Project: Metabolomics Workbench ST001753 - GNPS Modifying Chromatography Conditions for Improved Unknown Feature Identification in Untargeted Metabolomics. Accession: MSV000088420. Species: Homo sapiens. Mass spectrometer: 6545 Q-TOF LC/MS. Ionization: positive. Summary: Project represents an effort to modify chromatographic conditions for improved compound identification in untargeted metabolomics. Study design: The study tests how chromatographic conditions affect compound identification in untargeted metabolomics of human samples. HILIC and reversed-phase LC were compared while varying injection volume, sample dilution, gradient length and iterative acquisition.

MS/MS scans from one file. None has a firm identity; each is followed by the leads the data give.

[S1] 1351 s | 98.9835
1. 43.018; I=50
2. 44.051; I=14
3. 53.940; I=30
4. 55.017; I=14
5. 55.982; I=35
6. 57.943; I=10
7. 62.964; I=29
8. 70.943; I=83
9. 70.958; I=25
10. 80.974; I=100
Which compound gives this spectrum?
Reads as inorganic or metal-containing ion. Estimated probability 0.80.

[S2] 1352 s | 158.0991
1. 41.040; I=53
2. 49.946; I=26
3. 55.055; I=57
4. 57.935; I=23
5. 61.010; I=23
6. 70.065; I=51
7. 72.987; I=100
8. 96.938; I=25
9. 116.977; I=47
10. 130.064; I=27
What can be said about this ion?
Tentative composition C8H16NS+.

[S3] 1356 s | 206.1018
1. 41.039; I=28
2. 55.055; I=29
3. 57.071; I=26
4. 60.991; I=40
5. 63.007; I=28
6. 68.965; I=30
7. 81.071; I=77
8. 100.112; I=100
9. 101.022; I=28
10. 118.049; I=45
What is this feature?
Tentative composition C8H16NO5+. Estimated probability 0.55.
Peak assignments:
41.039 C3H5+
55.055 C4H7+
60.991 CHO3+
63.007 CH3O3+
81.071 C6H9+
100.112 C6H14N+
101.022 C4H5O3+
118.049 C4H8NO3+

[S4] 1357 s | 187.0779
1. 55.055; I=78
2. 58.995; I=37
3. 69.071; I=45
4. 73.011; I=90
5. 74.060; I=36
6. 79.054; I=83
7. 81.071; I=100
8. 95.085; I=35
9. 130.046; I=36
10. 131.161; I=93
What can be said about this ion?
By mass alone: 81.071 C6H9+, 55.055 C4H7+. No confident formula. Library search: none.

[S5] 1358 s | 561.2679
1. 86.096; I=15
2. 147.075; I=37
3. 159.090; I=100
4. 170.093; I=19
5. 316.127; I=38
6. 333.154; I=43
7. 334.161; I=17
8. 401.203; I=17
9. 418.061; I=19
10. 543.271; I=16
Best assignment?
By mass alone: 147.075 C5H11N2O3+, 86.096 C5H12N+. Commonly read as 86.096 (leucine or isoleucine immonium), though other structures fit. No confident formula. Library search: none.

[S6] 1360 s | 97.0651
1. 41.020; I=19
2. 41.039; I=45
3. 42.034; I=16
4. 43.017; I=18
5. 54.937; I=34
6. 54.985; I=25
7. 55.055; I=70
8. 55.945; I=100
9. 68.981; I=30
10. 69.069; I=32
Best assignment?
Ion C6H9O+, likely [M+H]+ of C6H8O; structure open. Much of the strong signal is not assigned to this ion.

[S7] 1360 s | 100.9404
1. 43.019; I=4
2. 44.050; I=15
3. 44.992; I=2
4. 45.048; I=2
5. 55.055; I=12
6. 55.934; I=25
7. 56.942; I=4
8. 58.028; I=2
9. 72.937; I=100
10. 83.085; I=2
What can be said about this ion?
Reads as inorganic or metal-containing ion. Estimated probability 0.80.

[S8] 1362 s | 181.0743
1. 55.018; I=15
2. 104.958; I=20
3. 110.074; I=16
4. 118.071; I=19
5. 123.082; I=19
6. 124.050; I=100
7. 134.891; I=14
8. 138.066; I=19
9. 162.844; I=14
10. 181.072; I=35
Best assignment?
No confident formula. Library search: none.

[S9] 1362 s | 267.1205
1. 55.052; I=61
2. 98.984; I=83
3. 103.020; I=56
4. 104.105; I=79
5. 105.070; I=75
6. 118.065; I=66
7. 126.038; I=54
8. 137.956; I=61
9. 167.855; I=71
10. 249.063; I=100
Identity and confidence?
By mass alone: 118.065 C8H8N+, 105.070 C8H9+. No confident formula. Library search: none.

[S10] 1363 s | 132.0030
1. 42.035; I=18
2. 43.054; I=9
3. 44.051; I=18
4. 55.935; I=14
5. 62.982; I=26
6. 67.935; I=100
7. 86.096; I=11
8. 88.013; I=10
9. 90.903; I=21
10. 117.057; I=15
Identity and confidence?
No confident formula. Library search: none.

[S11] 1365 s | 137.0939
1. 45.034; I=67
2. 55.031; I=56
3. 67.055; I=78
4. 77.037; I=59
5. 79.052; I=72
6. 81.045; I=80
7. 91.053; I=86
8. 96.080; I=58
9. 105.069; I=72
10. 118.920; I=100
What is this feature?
Mass differences fit C2H6O to 91.053. By mass alone: 81.045 C4H5N2+, 67.055 C5H7+, 45.034 C2H5O+. No confident formula. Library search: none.

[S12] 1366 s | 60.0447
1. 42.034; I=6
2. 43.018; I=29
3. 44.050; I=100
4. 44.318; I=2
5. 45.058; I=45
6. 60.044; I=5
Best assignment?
Composition C2H6NO+; not identified further.

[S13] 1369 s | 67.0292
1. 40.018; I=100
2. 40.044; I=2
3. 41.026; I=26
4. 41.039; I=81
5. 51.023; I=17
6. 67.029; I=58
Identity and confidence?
Tentative composition C3H3N2+. Possibly formed in the source. Estimated probability 0.82.
Peak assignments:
40.018 C2H2N+
67.029 C3H3N2+ precursor

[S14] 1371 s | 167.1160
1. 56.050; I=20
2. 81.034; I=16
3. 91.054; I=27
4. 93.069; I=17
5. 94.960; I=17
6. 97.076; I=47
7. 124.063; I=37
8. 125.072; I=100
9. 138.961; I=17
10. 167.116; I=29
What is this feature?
By mass alone: 97.076 C5H9N2+, 93.069 C7H9+, 91.054 C7H7+, 56.050 C3H6N+. Commonly read as 91.054 (benzyl or tropylium), though other structures fit. No confident formula. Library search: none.

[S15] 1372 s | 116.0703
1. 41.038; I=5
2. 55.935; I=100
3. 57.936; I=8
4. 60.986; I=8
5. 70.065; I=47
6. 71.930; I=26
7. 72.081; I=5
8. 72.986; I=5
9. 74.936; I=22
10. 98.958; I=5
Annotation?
Composition C5H10NO2+; not identified further. Much of the strong signal is not assigned to this ion.

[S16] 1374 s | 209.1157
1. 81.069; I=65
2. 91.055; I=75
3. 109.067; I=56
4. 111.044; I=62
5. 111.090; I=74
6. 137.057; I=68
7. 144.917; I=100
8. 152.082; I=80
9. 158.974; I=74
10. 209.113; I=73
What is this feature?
No confident formula. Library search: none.

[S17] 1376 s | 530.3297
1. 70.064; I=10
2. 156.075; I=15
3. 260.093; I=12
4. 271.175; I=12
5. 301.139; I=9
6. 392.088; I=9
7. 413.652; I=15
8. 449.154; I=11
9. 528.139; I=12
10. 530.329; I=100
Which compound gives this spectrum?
By mass alone: 70.064 C4H8N+. Commonly read as 70.064 (proline immonium), though other structures fit. No confident formula. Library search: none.

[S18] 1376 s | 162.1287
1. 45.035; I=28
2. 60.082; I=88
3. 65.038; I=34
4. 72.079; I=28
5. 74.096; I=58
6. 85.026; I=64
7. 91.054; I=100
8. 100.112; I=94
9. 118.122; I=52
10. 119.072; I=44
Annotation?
By mass alone: 91.054 C7H7+, 72.079 C4H10N+. Commonly read as 91.054 (benzyl or tropylium), though other structures fit. No confident formula. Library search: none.

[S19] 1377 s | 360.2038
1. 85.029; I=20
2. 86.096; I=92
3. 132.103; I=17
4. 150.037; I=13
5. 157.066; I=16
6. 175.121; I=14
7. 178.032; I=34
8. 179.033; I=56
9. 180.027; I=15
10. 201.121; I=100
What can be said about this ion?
By mass alone: 132.103 C6H14NO2+, 86.096 C5H12N+, 85.029 C4H5O2+. Commonly read as 86.096 (leucine or isoleucine immonium), though other structures fit. No confident formula. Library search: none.

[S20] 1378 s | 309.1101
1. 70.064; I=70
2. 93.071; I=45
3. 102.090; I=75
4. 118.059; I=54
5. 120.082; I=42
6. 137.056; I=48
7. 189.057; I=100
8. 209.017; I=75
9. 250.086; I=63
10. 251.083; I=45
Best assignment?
By mass alone: 93.071 C7H9+, 70.064 C4H8N+. Commonly read as 70.064 (proline immonium), though other structures fit. No confident formula. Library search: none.

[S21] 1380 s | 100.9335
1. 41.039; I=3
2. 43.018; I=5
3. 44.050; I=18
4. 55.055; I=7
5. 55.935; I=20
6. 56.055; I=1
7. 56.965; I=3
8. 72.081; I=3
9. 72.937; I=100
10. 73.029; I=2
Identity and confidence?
No confident formula. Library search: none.

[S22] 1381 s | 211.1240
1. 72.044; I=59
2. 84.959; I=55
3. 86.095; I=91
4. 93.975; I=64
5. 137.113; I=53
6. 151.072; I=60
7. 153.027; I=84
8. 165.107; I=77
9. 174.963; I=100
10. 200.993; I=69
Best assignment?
No confident formula. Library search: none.

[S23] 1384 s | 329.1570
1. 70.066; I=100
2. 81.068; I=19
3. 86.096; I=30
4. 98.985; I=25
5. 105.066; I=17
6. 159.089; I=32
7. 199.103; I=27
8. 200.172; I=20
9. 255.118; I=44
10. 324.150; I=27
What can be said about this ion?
By mass alone: 86.096 C5H12N+, 70.066 C4H8N+. Commonly read as 86.096 (leucine or isoleucine immonium), 70.066 (proline immonium), though other structures fit. No confident formula. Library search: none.

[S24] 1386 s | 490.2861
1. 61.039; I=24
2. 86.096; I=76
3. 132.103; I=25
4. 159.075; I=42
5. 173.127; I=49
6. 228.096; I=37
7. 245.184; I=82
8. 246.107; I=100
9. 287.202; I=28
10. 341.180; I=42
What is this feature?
Tentative composition C21H40N5O8+. Estimated probability 0.57.
Peak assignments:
86.096 C5H12N+
132.103 C6H14NO2+
173.127 C8H17N2O2+
228.096 C9H14N3O4+
246.107 C9H16N3O5+
341.180 C15H25N4O5+

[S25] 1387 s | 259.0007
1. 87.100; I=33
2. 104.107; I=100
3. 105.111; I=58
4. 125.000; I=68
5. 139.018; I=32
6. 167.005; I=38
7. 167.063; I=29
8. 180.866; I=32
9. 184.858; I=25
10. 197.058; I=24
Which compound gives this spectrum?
No confident formula. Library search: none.

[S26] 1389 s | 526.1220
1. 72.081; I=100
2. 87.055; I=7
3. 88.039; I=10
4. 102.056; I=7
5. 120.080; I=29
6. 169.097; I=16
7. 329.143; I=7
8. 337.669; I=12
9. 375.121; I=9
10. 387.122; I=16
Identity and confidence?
By mass alone: 102.056 C4H8NO2+, 88.039 C3H6NO2+, 87.055 C3H7N2O+, 72.081 C4H10N+. No confident formula. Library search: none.

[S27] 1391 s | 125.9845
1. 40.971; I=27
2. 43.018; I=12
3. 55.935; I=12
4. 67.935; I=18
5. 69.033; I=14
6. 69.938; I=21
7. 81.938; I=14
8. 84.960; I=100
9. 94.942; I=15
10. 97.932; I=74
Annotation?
Reads as inorganic or metal-containing ion. Estimated probability 0.80.

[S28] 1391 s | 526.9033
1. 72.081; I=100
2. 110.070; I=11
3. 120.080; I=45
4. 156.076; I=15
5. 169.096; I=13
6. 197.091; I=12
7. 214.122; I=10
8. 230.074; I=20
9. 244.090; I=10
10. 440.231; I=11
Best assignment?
By mass alone: 72.081 C4H10N+. No confident formula. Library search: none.

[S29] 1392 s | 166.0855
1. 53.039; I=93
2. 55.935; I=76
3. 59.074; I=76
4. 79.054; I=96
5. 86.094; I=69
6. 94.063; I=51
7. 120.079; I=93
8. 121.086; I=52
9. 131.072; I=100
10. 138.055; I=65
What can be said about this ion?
Ion C9H12NO2+, likely [M+H]+ of C9H11NO2; structure open.

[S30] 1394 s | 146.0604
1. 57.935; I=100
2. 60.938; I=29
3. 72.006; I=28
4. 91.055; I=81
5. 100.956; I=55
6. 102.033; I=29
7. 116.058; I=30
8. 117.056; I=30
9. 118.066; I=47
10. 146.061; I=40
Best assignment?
Tentative composition C9H8NO+. Much of the strong signal is not assigned to this ion.

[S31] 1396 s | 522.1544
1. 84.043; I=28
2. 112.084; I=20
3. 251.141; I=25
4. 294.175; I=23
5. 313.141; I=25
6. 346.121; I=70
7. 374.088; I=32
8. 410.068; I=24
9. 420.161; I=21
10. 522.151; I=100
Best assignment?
Mass differences fit C6H8O6 to 346.121. No confident formula. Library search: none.

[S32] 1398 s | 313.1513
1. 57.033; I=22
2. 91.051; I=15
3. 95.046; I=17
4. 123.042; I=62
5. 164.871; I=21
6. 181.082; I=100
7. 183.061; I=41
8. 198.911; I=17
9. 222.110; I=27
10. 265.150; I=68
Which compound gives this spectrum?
By mass alone: 57.033 C3H5O+. No confident formula. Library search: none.

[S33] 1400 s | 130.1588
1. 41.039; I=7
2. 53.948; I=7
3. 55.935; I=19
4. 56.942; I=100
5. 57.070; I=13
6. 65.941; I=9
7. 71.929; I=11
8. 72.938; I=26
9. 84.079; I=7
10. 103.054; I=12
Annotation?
By mass alone: 57.070 C4H9+. No confident formula. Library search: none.

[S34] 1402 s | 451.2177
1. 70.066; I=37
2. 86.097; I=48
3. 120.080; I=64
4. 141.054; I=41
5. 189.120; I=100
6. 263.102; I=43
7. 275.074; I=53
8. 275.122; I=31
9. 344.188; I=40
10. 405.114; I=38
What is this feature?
By mass alone: 86.097 C5H12N+, 70.066 C4H8N+. Commonly read as 86.097 (leucine or isoleucine immonium), 70.066 (proline immonium), though other structures fit. No confident formula. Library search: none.
